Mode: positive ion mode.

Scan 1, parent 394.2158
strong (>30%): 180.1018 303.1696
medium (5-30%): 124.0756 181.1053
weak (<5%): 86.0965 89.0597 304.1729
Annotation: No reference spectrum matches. Ranked ion formulas (unconfirmed): C20H32N3O3S+ (100% of fragment height). If right, neutral C20H31N3O3S, [M+H]+. If C20H32N3O3S+: fragment formulas: 303.1696 C17H23N2O3+, 180.1018 C10H14NO2+, 124.0756 C7H10NO+. Retention time: 198 s.

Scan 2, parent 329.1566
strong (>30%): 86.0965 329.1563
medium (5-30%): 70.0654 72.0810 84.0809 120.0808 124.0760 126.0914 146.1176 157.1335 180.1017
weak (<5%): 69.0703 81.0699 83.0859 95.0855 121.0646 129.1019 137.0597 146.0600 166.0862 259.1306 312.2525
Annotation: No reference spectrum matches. Ranked ion formulas (unconfirmed): C12H21N6O5+ (97% of fragment height). Low-mass fragments fit 157.1335 C8H17N2O+, 146.1176 C7H16NO2+, 126.0914 C7H12NO+, 124.0760 C7H10NO+, 120.0808 C8H10N+, 95.0855 C7H11+, 86.0965 C5H12N+, 84.0809 C5H10N+, 83.0859 C6H11+, 81.0699 C6H9+, 72.0810 C4H10N+, 70.0654 C4H8N+, 69.0703 C5H9+. Possible markers: 120.0808 (phenylalanine immonium), 86.0965 (leucine or isoleucine immonium), 84.0809 (lysine or pipecolate immonium). Retention time: 197 s.

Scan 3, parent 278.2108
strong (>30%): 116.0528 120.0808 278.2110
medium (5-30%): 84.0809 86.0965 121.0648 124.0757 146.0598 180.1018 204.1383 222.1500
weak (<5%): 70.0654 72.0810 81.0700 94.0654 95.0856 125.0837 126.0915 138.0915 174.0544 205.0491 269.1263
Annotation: Best ion formula, uncertain: C17H28NO2+. Retention time: 198 s.
Peak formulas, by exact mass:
  70.0654: C4H8N+
  84.0809: C5H10N+ loss of C12H18O2
  86.0965: C5H12N+ loss of C12H16O2
  120.0808: C8H10N+ loss of C9H18O2
  121.0648: C8H9O+ loss of C9H19NO
  124.0757: C7H10NO+ loss of C10H18O
  146.0598: C9H8NO+ loss of C8H20O
  180.1018: C10H14NO2+ loss of C7H14
  204.1383: C13H18NO+ loss of C4H10O
  278.2110: C17H28NO2+ precursor

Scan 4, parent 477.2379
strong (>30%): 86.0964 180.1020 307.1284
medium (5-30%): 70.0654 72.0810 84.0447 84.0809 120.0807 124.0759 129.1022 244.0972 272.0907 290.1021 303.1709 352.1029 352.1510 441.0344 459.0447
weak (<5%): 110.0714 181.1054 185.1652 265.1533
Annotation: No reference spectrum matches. Ranked ion formulas (unconfirmed): C28H33N2O5+ (78% of fragment height). Low-mass fragments fit 129.1022 C6H13N2O+, 124.0759 C7H10NO+, 120.0807 C8H10N+, 86.0964 C5H12N+, 84.0809 C5H10N+, 84.0447 C4H6NO+, 72.0810 C4H10N+, 70.0654 C4H8N+. Possible markers: 120.0807 (phenylalanine immonium), 86.0964 (leucine or isoleucine immonium), 84.0809 (lysine or pipecolate immonium). Retention time: 203 s.

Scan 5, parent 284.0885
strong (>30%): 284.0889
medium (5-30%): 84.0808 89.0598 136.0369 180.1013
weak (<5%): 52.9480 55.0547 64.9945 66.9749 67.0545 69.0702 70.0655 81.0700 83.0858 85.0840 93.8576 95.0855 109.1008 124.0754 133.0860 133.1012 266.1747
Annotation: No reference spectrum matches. Ranked ion formulas (unconfirmed): C9H19NO7P+ (74% of fragment height). Low-mass fragments fit 133.1012 C10H13+, 133.0860 C6H13O3+, 109.1008 C8H13+, 95.0855 C7H11+, 89.0598 C4H9O2+, 84.0808 C5H10N+, 83.0858 C6H11+, 81.0700 C6H9+, 70.0655 C4H8N+, 69.0702 C5H9+, 67.0545 C5H7+, 55.0547 C4H7+. Possible markers: 133.0860 (polyethylene glycol unit), 89.0598 (polyethylene glycol unit), 84.0808 (lysine or pipecolate immonium). Retention time: 205 s.

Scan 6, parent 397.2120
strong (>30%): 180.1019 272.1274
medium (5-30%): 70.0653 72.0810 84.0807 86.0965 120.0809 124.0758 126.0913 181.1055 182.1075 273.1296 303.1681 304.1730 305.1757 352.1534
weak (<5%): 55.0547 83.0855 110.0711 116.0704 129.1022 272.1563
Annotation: Best ion formula, uncertain: C23H29N2O4+. Retention time: 201 s.
Peak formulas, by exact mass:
  70.0653: C4H8N+
  72.0810: C4H10N+
  84.0807: C5H10N+
  86.0965: C5H12N+
  120.0809: C8H10N+
  124.0758: C7H10NO+
  126.0913: C7H12NO+
  180.1019: C10H14NO2+
  272.1274: C16H18NO3+ loss of C7H11NO
  305.1757: C18H25O4+ loss of C5H4N2
  352.1534: C21H22NO4+ loss of C2H7N

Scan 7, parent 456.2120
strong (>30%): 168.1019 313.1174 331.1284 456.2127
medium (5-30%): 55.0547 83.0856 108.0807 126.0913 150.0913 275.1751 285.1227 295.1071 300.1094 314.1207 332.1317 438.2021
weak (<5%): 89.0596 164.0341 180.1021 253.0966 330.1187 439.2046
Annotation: Ion C24H30N3O6+, likely [M+H]+ of C24H29N3O6; structure open. Retention time: 214 s.
Peak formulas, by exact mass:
  55.0547: C4H7+
  83.0856: C6H11+
  108.0807: C7H10N+
  126.0913: C7H12NO+
  150.0913: C9H12NO+
  164.0341: C8H6NO3+
  168.1019: C9H14NO2+
  180.1021: C10H14NO2+
  275.1751: C16H23N2O2+ loss of C8H7NO4
  285.1227: C16H17N2O3+ loss of C8H13NO3
  295.1071: C17H15N2O3+ loss of C7H15NO3
  300.1094: C16H16N2O4+•
  313.1174: C17H17N2O4+ loss of C7H13NO2
  331.1284: C17H19N2O5+ loss of C7H11NO
  438.2021: C24H28N3O5+ loss of H2O
  456.2127: C24H30N3O6+ precursor

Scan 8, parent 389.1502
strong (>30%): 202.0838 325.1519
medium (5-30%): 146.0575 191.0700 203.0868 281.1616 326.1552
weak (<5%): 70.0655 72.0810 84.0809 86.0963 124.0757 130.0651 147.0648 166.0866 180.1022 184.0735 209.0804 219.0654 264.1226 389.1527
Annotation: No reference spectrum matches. Ranked ion formulas (unconfirmed): C18H26N2NaO4S+ (100% of fragment height). Retention time: 207 s.

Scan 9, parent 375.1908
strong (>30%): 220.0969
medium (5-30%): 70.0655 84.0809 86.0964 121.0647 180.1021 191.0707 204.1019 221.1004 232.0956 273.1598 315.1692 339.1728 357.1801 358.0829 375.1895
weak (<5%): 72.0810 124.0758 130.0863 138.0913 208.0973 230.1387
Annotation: Best ion formula, uncertain: C20H27N2O5+. Retention time: 203 s.
Peak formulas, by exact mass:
  70.0655: C4H8N+
  84.0809: C5H10N+
  86.0964: C5H12N+
  121.0647: C8H9O+
  180.1021: C10H14NO2+ loss of C10H13NO3
  191.0707: C11H11O3+ loss of C9H16N2O2
  204.1019: C12H14NO2+ loss of C8H13NO3
  220.0969: C12H14NO3+ loss of C8H13NO2
  273.1598: C16H21N2O2+ loss of C4H6O3
  315.1692: C18H23N2O3+ loss of C2H4O2
  357.1801: C20H25N2O4+ loss of H2O
  375.1895: C20H27N2O5+ precursor

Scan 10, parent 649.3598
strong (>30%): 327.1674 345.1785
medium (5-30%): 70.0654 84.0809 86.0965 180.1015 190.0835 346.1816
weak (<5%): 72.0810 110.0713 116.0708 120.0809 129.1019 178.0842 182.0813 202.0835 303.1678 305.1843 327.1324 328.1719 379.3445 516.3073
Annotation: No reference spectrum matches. No formula scored well. Low-mass fragments fit 86.0965 C5H12N+, 84.0809 C5H10N+, 70.0654 C4H8N+. Possible markers: 86.0965 (leucine or isoleucine immonium). Retention time: 203 s.

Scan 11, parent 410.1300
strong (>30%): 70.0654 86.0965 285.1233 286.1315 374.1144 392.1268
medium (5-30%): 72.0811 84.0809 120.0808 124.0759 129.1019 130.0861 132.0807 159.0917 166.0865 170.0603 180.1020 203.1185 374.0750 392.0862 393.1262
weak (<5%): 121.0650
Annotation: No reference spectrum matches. No formula scored well. Low-mass fragments fit 159.0917 C10H11N2+, 132.0807 C9H10N+, 130.0861 C6H12NO2+, 124.0759 C7H10NO+, 120.0808 C8H10N+, 86.0965 C5H12N+, 84.0809 C5H10N+, 72.0811 C4H10N+, 70.0654 C4H8N+. Possible markers: 120.0808 (phenylalanine immonium), 86.0965 (leucine or isoleucine immonium), 84.0809 (lysine or pipecolate immonium). Retention time: 200 s.

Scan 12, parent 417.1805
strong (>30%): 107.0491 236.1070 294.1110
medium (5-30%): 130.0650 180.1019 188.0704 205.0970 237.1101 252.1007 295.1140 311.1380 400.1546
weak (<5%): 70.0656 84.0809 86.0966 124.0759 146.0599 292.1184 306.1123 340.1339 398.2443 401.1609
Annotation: Ion C25H25N2O4+, likely [M+H]+ of C25H24N2O4; structure open. Retention time: 212 s.
Peak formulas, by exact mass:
  84.0809: C5H10N+
  86.0966: C5H12N+
  107.0491: C7H7O+
  130.0650: C9H8N+
  180.1019: C10H14NO2+
  188.0704: C11H10NO2+
  205.0970: C11H13N2O2+
  236.1070: C16H14NO+ loss of C9H11NO3
  311.1380: C18H19N2O3+ loss of C7H6O
  400.1546: C25H22NO4+ loss of NH3

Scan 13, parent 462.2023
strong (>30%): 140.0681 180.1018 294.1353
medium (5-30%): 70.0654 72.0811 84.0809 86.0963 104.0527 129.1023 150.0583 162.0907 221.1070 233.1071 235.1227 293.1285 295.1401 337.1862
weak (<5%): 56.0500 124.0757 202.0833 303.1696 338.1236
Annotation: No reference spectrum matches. No formula scored well. Low-mass fragments fit 129.1023 C6H13N2O+, 86.0963 C5H12N+, 84.0809 C5H10N+, 72.0811 C4H10N+, 70.0654 C4H8N+. Possible markers: 86.0963 (leucine or isoleucine immonium), 84.0809 (lysine or pipecolate immonium). Retention time: 206 s.

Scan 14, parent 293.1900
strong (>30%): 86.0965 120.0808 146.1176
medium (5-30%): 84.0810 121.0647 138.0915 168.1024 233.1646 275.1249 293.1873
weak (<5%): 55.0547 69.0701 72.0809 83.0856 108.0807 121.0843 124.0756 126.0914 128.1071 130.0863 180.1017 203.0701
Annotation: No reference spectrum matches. No formula scored well. Low-mass fragments fit 146.1176 C7H16NO2+, 121.0647 C8H9O+, 86.0965 C5H12N+, 84.0810 C5H10N+. Possible markers: 86.0965 (leucine or isoleucine immonium), 84.0810 (lysine or pipecolate immonium). Retention time: 198 s.

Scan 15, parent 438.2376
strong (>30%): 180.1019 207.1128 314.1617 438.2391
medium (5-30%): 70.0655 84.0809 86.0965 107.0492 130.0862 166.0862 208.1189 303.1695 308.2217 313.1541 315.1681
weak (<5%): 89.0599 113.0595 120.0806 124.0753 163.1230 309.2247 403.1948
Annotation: Best ion formula, uncertain: C25H32N3O4+. A better scan would help confirm this. Retention time: 197 s.
Peak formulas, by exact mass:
  70.0655: C4H8N+
  84.0809: C5H10N+
  86.0965: C5H12N+
  107.0492: C7H7O+
  113.0595: C6H9O2+
  120.0806: C8H10N+
  124.0753: C7H10NO+
  130.0862: C6H12NO2+
  163.1230: C10H15N2+
  166.0862: C9H12NO2+
  180.1019: C10H14NO2+
  207.1128: C11H15N2O2+
  303.1695: C17H23N2O3+ loss of C8H9NO
  313.1541: C18H21N2O3+ loss of C7H11NO
  314.1617: C18H22N2O3+•
  438.2391: C25H32N3O4+ precursor
Ranked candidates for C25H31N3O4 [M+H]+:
  0.33 Dicoumaroyl Spermidine, O=C(C=Cc1ccc(O)cc1)NCCCCNCCCNC(=O)C=Cc1ccc(O)cc1
  0.06 O=C1CC(c2ccc(O)cc2)NCCCN(C(=O)C=Cc2ccc(O)cc2)CCCCN1
  0.61 other

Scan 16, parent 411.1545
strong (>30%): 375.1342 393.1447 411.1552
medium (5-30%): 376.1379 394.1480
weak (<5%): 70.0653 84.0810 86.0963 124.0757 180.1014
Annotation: Best ion formula, uncertain: C22H23N2O6+. Retention time: 217 s.
Peak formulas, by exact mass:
  84.0810: C5H10N+
  180.1014: C10H14NO2+
  375.1342: C22H19N2O4+ loss of 2 H2O
  393.1447: C22H21N2O5+ loss of H2O
  411.1552: C22H23N2O6+ precursor

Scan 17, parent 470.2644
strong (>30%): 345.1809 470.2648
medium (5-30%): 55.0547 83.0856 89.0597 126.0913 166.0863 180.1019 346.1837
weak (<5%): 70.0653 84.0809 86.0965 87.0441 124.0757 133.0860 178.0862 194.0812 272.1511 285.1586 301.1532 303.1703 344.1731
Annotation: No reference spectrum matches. Ranked ion formulas (unconfirmed): C26H36N3O5+ (91% of fragment height). Low-mass fragments fit 126.0913 C7H12NO+, 89.0597 C4H9O2+, 83.0856 C6H11+, 55.0547 C4H7+. Retention time: 221 s.

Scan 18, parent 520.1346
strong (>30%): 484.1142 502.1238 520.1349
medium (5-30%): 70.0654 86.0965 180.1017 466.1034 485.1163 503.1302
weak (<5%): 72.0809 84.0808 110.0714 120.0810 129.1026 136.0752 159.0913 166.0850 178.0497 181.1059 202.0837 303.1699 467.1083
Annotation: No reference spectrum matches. Ranked ion formulas (unconfirmed): C26H22N3O9+ (91% of fragment height). Precursor loses H2O to 502.1238, 2 H2O to 484.1142, 3 H2O to 466.1034. Low-mass fragments fit 129.1026 C6H13N2O+, 86.0965 C5H12N+, 84.0808 C5H10N+, 72.0809 C4H10N+, 70.0654 C4H8N+. Possible markers: 86.0965 (leucine or isoleucine immonium). Retention time: 213 s.

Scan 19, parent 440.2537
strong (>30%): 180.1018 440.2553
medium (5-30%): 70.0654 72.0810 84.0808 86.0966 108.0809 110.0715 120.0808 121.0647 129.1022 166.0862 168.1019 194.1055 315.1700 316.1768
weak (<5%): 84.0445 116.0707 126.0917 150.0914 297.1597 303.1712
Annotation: Best ion formula, uncertain: C25H34N3O4+. Retention time: 207 s.
Peak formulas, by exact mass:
  70.0654: C4H8N+
  72.0810: C4H10N+
  84.0445: C4H6NO+
  84.0808: C5H10N+
  86.0966: C5H12N+
  108.0809: C7H10N+
  110.0715: C5H8N3+
  116.0707: C5H10NO2+
  120.0808: C8H10N+
  121.0647: C8H9O+
  126.0917: C7H12NO+
  129.1022: C6H13N2O+
  150.0914: C9H12NO+
  166.0862: C9H12NO2+
  168.1019: C9H14NO2+
  180.1018: C10H14NO2+
  194.1055: C10H14N2O2+•
  297.1597: C18H21N2O2+ loss of C7H13NO2
  303.1712: C17H23N2O3+ loss of C8H11NO
  315.1700: C18H23N2O3+ loss of C7H11NO
  316.1768: C18H24N2O3+•
  440.2553: C25H34N3O4+ precursor

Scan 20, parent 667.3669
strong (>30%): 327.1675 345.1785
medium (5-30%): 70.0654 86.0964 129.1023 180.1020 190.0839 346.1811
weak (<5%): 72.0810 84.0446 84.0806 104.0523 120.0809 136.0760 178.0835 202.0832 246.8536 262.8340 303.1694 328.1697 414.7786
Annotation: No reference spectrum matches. No formula scored well. Low-mass fragments fit 129.1023 C6H13N2O+, 86.0964 C5H12N+, 70.0654 C4H8N+. Retention time: 204 s.

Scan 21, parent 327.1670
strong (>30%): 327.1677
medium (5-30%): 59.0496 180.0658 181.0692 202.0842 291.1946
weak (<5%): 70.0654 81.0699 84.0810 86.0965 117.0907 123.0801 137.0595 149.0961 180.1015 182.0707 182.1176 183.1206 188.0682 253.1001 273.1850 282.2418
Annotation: Ion formula C17H24N2NaO3+; adduct and structure open. This ion alone may not settle the call. Retention time: 202 s.
Peak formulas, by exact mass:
  59.0496: C3H7O+
  70.0654: C4H8N+
  81.0699: C6H9+
  84.0810: C5H10N+
  86.0965: C5H12N+
  117.0907: C6H13O2+
  123.0801: C8H11O+
  137.0595: C8H9O2+ loss of C9H15N2NaO
  149.0961: C10H13O+ loss of C7H11N2NaO2
  180.0658: C9H10NO3+ loss of C8H14NNa
  180.1015: C10H14NO2+ loss of C7H10NNaO
  182.1176: C10H16NO2+ loss of C7H8NNaO
  188.0682: C9H11NNaO2+ loss of C8H13NO
  202.0842: C10H13NNaO2+ loss of C7H11NO
  327.1677: C17H24N2NaO3+ precursor

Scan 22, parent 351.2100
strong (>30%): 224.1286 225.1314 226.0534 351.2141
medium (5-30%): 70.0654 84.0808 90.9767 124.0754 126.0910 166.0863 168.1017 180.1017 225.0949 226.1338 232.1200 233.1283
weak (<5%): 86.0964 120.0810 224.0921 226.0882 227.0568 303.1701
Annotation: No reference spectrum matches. No formula scored well. Low-mass fragments fit 84.0808 C5H10N+, 70.0654 C4H8N+. Retention time: 219 s.

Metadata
Organism or sample type: Homo sapiens
Instrument: Q Exactive
Study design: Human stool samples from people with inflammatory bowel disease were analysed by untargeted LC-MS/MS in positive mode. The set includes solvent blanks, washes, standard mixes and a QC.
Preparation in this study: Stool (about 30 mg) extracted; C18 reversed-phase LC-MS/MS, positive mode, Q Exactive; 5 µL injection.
Material: feces
Clinical group: inflammatory bowel disease
Method: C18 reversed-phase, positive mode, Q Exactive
Study: SEED - Hyperbaric
Keywords: stool
Accession: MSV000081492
